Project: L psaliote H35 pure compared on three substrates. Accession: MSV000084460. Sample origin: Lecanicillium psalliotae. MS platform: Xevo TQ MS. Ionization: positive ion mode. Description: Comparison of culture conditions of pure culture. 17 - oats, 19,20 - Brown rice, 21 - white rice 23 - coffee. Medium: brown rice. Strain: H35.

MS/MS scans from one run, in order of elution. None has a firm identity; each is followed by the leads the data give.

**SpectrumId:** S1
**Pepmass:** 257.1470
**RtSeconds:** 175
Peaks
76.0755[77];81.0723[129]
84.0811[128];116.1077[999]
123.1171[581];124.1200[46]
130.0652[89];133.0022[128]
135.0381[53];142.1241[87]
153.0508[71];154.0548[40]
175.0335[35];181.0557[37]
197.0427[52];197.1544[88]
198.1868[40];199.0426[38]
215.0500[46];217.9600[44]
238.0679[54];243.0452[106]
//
Fragments with one fitting formula: 116.1077 C6H14NO+, 84.0811 C5H10N+, 76.0755 C3H10NO+. Formula: undetermined. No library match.

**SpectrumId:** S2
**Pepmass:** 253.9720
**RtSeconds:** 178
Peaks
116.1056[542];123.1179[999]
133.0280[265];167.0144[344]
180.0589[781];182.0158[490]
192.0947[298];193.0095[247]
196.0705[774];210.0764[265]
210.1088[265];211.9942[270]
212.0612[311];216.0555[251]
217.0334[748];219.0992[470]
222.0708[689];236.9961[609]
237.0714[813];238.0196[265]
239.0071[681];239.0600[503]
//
Formula: undetermined. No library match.

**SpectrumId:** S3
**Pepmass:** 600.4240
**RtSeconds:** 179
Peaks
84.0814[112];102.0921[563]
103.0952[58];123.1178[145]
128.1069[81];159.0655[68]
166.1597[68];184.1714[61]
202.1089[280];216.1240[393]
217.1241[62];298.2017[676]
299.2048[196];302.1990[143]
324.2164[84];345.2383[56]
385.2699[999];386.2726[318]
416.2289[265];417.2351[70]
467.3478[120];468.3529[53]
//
Fragments with one fitting formula: 166.1597 C11H20N+, 123.1178 C9H15+, 102.0921 C5H12NO+, 84.0814 C5H10N+. Formula: undetermined. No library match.

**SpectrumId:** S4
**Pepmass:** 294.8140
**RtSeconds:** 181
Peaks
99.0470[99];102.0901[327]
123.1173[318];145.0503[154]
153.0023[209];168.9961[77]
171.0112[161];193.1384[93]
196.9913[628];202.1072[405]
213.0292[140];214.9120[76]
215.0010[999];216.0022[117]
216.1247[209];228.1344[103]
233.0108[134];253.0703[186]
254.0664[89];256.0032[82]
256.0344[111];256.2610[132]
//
Ion formula probably C4HBrKO4S2+. Much of the strong signal is not assigned to this ion.

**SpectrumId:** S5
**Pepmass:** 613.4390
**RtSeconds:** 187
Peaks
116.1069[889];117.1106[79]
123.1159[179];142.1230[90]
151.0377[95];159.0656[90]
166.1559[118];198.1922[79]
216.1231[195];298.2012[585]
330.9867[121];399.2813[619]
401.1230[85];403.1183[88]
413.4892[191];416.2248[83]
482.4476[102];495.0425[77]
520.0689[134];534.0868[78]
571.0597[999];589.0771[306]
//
Fragments with one fitting formula: 159.0656 C7H11O4+, 142.1230 C8H16NO+. Formula: undetermined. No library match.

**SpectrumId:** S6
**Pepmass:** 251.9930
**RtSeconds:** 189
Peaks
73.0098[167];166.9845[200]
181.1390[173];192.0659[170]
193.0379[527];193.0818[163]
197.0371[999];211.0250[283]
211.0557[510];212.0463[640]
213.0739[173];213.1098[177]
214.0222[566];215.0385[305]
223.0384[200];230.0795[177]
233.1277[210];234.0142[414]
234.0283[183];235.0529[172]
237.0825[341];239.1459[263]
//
Formula: undetermined. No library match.

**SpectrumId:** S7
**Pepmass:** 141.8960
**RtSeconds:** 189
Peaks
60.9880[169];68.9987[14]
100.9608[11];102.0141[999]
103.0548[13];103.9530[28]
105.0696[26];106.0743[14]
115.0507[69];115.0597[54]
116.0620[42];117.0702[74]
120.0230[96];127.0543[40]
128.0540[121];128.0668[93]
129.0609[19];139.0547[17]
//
Formula: undetermined. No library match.

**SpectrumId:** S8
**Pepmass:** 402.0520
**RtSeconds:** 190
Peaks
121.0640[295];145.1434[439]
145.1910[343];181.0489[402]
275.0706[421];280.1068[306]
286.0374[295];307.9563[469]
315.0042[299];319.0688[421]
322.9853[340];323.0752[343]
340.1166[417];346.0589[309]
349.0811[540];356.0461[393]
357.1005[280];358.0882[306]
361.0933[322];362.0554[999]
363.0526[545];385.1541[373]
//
Mass differences fit CH2O2 to 356.0461. Formula: undetermined. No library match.

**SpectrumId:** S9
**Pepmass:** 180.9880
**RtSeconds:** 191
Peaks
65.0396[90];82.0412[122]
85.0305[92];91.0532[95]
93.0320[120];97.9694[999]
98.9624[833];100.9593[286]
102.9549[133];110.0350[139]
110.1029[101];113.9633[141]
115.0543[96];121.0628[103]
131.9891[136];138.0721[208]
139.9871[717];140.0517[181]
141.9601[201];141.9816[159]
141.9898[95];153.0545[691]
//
Likely inorganic or metal-containing ion. This scan alone may not settle the call.

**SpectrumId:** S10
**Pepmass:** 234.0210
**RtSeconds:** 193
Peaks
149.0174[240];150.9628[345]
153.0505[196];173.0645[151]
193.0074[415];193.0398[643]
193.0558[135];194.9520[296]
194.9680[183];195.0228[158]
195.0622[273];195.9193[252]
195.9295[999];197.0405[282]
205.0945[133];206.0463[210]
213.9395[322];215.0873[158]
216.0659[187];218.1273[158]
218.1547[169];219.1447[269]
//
Formula: undetermined. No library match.

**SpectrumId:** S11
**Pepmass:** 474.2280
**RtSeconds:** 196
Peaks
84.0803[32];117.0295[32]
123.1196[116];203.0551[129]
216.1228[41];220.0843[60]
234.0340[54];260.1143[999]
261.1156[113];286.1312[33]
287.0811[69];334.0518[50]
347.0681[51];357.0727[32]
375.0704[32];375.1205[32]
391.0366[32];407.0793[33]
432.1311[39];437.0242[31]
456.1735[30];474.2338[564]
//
Formula candidates: C21H36N3O7S+ 0.08. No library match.

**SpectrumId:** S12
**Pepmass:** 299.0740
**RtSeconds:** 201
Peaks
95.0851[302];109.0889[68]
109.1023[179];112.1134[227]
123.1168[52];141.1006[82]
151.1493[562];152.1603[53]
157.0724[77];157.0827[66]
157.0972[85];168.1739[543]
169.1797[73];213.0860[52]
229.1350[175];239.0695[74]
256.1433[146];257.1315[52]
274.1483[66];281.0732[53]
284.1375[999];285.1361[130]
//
Fragments with one fitting formula: 95.0851 C7H11+. Formula: undetermined. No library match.

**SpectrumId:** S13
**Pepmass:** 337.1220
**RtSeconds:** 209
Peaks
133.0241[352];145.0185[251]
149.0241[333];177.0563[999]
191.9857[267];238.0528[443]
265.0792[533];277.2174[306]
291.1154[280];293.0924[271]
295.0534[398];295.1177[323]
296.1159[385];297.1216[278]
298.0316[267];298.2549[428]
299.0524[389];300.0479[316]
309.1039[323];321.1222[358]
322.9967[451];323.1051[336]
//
Mass differences fit CH2O2 to 291.1154. Formula: undetermined. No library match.

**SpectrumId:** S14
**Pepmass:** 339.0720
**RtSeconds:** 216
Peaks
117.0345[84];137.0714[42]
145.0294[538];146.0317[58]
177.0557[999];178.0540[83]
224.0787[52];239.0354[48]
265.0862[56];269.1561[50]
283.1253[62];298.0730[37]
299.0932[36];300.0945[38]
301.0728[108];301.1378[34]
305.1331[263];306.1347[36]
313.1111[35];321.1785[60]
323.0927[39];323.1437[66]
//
Ion formula probably C15H15O9+.
Peaks:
  m/z 117.0345 C8H5O+
  m/z 145.0294 C9H5O2+
  m/z 177.0557 C10H9O3+

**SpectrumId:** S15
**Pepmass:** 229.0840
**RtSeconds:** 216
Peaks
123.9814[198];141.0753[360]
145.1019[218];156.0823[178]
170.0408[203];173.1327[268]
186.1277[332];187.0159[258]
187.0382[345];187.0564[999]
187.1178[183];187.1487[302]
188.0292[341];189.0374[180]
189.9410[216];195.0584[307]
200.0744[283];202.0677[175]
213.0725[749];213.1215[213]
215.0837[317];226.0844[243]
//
Fragments with one fitting formula: 145.1019 C11H13+. Formula: undetermined. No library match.

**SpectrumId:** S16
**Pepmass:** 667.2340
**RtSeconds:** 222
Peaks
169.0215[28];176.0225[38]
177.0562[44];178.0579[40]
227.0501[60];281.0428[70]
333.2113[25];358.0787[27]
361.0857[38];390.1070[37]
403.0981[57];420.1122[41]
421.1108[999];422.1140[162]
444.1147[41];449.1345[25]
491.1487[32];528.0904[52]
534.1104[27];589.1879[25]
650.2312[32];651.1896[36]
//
Ion formula probably C33H40NaO13+. The call may need more than this one scan.
Peaks:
  m/z 281.0428 C14H10NaO5+
  m/z 421.1108 C18H22NaO10+

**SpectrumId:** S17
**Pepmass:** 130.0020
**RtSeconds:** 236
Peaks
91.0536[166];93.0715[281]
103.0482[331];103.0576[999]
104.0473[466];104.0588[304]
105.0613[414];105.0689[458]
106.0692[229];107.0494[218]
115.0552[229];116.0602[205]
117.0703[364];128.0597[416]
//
Formula: undetermined. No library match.

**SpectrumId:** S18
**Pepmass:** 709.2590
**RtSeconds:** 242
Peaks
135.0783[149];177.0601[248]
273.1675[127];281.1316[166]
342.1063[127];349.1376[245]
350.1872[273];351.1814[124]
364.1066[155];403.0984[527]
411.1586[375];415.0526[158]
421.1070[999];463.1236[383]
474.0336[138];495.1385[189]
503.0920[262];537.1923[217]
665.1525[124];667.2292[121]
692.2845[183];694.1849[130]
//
Formula candidates: C34H42N2NaO13+ 0.10. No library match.

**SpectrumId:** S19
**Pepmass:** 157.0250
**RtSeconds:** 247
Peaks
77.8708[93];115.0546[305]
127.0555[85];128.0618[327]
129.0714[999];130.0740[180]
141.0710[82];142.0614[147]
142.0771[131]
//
Formula: undetermined. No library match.

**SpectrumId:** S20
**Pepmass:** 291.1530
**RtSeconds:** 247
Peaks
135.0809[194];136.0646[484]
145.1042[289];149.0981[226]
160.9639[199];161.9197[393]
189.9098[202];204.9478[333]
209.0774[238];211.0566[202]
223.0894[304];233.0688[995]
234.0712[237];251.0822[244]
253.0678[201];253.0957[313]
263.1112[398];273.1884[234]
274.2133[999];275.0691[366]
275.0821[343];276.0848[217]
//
Mass differences fit C5H8 to 223.0894. Fragments with one fitting formula: 135.0809 C9H11O+. Formula: undetermined. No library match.

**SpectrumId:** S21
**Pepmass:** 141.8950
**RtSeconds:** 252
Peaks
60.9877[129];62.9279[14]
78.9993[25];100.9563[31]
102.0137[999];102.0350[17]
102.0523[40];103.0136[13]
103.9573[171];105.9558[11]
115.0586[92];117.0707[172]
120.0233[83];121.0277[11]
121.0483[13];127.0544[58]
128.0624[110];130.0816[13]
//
Formula: undetermined. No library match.

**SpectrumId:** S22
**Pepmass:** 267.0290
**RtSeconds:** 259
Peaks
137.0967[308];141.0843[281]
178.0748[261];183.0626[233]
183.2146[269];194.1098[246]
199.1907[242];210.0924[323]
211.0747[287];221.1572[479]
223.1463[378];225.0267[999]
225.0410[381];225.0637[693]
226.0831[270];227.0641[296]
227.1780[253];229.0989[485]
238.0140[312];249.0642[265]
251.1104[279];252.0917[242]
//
Formula: undetermined. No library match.
